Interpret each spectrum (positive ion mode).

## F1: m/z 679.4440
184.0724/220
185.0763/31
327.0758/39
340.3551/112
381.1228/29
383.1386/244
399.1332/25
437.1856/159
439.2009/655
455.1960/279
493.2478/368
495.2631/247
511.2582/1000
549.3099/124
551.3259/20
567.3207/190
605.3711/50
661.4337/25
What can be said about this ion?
No confident formula. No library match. RT 48.7 min.

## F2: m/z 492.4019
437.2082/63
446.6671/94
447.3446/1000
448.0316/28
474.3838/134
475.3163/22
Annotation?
No confident formula. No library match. RT 48.7 min.

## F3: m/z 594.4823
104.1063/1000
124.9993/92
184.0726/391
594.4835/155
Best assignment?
Fragments with one fitting formula: 104.1063 C5H14NO+. No confident formula. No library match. RT 49.5 min.

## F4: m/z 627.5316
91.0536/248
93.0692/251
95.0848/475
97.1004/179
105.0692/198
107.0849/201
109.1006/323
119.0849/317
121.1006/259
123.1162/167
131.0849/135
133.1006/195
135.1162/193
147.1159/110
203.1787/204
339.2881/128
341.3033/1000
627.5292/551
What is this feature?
Fragments with one fitting formula: 147.1159 C11H15+, 135.1162 C10H15+, 133.1006 C10H13+, 131.0849 C10H11+, 123.1162 C9H15+, 121.1006 C9H13+, 119.0849 C9H11+, 109.1006 C8H13+, 107.0849 C8H11+, 105.0692 C8H9+, 97.1004 C7H13+, 95.0848 C7H11+, 93.0692 C7H9+, 91.0536 C7H7+. No confident formula. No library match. RT 49.6 min.

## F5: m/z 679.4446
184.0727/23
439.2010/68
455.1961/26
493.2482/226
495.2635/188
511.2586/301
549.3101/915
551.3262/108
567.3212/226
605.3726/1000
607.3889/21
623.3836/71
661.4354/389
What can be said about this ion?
No confident formula. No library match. RT 49.7 min.

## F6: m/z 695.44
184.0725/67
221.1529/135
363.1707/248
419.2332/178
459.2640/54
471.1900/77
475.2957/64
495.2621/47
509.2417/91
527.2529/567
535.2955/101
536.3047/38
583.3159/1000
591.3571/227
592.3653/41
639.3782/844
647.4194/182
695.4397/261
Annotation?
No confident formula. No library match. RT 49.8 min.

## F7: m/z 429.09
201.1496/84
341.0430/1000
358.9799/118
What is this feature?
Likely siloxane background ion. A better scan would help confirm this. (p = 0.93). RT 50.3 min.

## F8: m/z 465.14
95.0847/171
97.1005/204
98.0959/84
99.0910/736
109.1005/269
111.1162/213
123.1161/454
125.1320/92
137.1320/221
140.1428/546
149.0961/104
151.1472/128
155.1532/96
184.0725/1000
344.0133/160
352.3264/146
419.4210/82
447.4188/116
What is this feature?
Fragments with one fitting formula: 155.1532 C9H19N2+, 151.1472 C11H19+, 149.0961 C10H13O+, 140.1428 C9H18N+, 137.1320 C10H17+, 125.1320 C9H17+, 123.1161 C9H15+, 111.1162 C8H15+, 109.1005 C8H13+, 99.0910 C5H11N2+, 98.0959 C6H12N+, 97.1005 C7H13+, 95.0847 C7H11+. No confident formula. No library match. RT 50.4 min.

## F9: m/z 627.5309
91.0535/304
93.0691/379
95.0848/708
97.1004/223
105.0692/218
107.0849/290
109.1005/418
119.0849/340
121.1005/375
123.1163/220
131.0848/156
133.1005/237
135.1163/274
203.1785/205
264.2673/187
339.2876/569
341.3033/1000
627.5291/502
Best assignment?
Fragments with one fitting formula: 135.1163 C10H15+, 133.1005 C10H13+, 131.0848 C10H11+, 123.1163 C9H15+, 121.1005 C9H13+, 119.0849 C9H11+, 109.1005 C8H13+, 107.0849 C8H11+, 105.0692 C8H9+, 97.1004 C7H13+, 95.0848 C7H11+, 93.0691 C7H9+, 91.0535 C7H7+. No confident formula. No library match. RT 50.6 min.

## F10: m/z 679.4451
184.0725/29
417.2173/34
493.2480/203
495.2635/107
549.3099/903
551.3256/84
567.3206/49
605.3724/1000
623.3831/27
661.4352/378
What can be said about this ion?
No confident formula. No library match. RT 50.7 min.

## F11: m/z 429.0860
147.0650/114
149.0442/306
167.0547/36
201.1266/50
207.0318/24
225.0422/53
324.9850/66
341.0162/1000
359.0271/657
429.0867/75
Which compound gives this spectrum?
Likely siloxane background ion. (p = 0.95). RT 51.4 min.

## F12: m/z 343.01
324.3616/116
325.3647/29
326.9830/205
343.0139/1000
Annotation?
Likely inorganic or metal-containing ion. A better scan would help confirm this. (p = 0.69). RT 51.6 min.

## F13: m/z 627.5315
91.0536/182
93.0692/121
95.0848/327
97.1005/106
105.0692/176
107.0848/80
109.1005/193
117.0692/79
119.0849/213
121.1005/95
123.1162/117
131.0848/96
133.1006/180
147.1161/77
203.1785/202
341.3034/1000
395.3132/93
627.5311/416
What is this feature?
Fragments with one fitting formula: 147.1161 C11H15+, 133.1006 C10H13+, 131.0848 C10H11+, 123.1162 C9H15+, 121.1005 C9H13+, 119.0849 C9H11+, 117.0692 C9H9+, 109.1005 C8H13+, 107.0848 C8H11+, 105.0692 C8H9+, 97.1005 C7H13+, 95.0848 C7H11+, 93.0692 C7H9+, 91.0536 C7H7+. No confident formula. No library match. RT 51.7 min.

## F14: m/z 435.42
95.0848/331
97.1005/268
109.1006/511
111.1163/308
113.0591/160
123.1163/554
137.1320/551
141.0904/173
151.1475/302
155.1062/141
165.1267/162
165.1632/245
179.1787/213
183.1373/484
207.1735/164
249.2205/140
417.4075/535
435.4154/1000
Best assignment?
Fragments with one fitting formula: 165.1632 C12H21+, 165.1267 C11H17O+, 155.1062 C9H15O2+, 151.1475 C11H19+, 141.0904 C8H13O2+, 137.1320 C10H17+, 123.1163 C9H15+, 113.0591 C6H9O2+, 111.1163 C8H15+, 109.1006 C8H13+, 97.1005 C7H13+, 95.0848 C7H11+. No confident formula. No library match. RT 52.1 min.

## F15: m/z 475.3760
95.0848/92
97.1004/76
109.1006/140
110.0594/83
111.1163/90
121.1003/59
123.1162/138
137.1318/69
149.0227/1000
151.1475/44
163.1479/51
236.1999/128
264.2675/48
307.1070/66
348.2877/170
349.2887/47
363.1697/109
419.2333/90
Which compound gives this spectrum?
Fragments with one fitting formula: 163.1479 C12H19+, 137.1318 C10H17+, 123.1162 C9H15+, 121.1003 C9H13+, 111.1163 C8H15+, 110.0594 C6H8NO+, 109.1006 C8H13+, 97.1004 C7H13+, 95.0848 C7H11+. No confident formula. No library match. RT 52.1 min.

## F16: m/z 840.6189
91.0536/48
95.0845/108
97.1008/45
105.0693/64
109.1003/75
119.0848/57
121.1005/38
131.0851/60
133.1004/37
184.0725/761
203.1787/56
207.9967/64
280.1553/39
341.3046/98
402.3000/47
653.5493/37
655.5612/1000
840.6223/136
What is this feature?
Fragments with one fitting formula: 131.0851 C10H11+, 119.0848 C9H11+, 109.1003 C8H13+, 105.0693 C8H9+, 95.0845 C7H11+. No confident formula. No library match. RT 52.5 min.

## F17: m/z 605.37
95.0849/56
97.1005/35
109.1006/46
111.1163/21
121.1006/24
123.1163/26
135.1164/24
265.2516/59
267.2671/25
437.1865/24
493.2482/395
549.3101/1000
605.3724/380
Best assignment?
Fragments with one fitting formula: 95.0849 C7H11+. No confident formula. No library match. RT 53.9 min.

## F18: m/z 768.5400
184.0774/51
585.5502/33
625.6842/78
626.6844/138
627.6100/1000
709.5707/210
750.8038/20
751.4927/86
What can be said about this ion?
Ion formula probably C43H77NO8P+. What was isolated is the M+2 isotope of that ion. RT 54.2 min.

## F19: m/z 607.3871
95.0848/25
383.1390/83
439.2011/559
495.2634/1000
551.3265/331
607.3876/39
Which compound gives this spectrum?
No confident formula. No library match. RT 54.5 min.

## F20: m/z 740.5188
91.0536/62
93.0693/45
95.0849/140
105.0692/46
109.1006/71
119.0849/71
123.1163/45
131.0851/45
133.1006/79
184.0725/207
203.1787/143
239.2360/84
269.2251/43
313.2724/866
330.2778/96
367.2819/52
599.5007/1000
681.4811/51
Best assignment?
Fragments with one fitting formula: 133.1006 C10H13+, 119.0849 C9H11+, 109.1006 C8H13+, 95.0849 C7H11+, 91.0536 C7H7+. No confident formula. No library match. RT 54.5 min.

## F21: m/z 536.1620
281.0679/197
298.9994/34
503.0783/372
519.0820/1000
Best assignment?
Likely siloxane background ion. A better scan would help confirm this. (p = 0.93). RT 55.5 min.

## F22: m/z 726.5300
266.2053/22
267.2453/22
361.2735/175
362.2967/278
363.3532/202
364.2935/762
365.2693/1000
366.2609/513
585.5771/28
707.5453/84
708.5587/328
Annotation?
Ion formula probably C41H75NO7P+. Class: Glycerophospholipids. What was isolated is the M+2 isotope of that ion. (p = 0.86). RT 55.5 min.

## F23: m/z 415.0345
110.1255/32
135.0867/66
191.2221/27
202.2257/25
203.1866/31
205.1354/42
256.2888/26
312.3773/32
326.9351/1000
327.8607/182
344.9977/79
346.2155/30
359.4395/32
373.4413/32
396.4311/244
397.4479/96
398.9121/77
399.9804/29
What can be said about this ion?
Likely inorganic or metal-containing ion. A better scan would help confirm this. (p = 0.78). RT 55.5 min.

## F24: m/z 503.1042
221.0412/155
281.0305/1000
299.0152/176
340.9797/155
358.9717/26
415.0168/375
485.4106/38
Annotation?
Likely siloxane background ion. A better scan would help confirm this. (p = 0.93). RT 55.5 min.

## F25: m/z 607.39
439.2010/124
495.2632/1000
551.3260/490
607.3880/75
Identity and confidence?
No confident formula. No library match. RT 55.6 min.

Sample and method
Source: Homo sapiens
MS platform: LTQ Orbitrap Velos
Time: 12 h
Extract: MPLEx chloroform phase (lipids)
Material: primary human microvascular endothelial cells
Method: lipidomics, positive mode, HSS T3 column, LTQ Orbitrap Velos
Treatment: icMERS-CoV infection
Project: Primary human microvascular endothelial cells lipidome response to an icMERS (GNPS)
